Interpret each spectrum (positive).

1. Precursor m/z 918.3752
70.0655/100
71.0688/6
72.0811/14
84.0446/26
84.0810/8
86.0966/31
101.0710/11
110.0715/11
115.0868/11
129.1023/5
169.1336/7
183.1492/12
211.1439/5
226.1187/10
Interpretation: Small ions: 169.1336 C9H17N2O+, 129.1023 C6H13N2O+, 115.0868 C5H11N2O+, 110.0715 C5H8N3+, 101.0710 C4H9N2O+, 86.0966 C5H12N+, 84.0810 C5H10N+, 84.0446 C4H6NO+, 72.0811 C4H10N+, 70.0655 C4H8N+. Possible markers: 86.0966 (leucine or isoleucine immonium), 84.0446 (glutamate or glutamine fragment), 70.0655 (proline immonium). tR 278 s.

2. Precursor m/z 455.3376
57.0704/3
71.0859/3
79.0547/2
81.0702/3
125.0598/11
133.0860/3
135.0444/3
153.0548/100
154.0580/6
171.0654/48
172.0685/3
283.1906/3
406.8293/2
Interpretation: Ion formula probably C26H47O6+. This ion alone may not settle the call. (p = 0.76). tR 434 s.
Fragment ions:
125.0598 C7H9O2+
153.0548 C8H9O3+
171.0654 C8H11O4+

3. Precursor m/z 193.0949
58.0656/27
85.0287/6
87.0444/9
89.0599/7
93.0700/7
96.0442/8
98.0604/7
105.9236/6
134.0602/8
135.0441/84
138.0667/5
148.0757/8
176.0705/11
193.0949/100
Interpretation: Composition C8H14N2NaO2+; not identified further. This ion alone may not settle the call. tR 47 s.

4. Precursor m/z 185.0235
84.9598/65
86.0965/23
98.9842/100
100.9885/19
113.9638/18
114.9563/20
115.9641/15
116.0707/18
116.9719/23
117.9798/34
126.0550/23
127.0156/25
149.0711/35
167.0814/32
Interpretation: No confident match or formula. tR 144 s.

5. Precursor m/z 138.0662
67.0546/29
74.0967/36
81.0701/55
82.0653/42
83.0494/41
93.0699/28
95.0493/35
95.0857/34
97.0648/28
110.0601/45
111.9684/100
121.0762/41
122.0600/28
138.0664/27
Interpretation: Ion formula probably C6H8N3O+. tR 76 s.

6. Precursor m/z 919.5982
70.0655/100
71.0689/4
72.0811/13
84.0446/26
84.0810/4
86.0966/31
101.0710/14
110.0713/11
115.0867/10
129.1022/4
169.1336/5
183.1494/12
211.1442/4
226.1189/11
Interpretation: Small ions: 169.1336 C9H17N2O+, 115.0867 C5H11N2O+, 110.0713 C5H8N3+, 101.0710 C4H9N2O+, 86.0966 C5H12N+, 84.0446 C4H6NO+, 72.0811 C4H10N+, 70.0655 C4H8N+. Possible markers: 86.0966 (leucine or isoleucine immonium), 84.0446 (glutamate or glutamine fragment), 70.0655 (proline immonium). tR 247 s.

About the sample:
Sample origin: Homo sapiens
Acquired on: Q Exactive
Study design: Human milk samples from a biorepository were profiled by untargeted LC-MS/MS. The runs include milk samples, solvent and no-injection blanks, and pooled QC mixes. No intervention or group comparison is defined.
Sample metadata: material: human milk
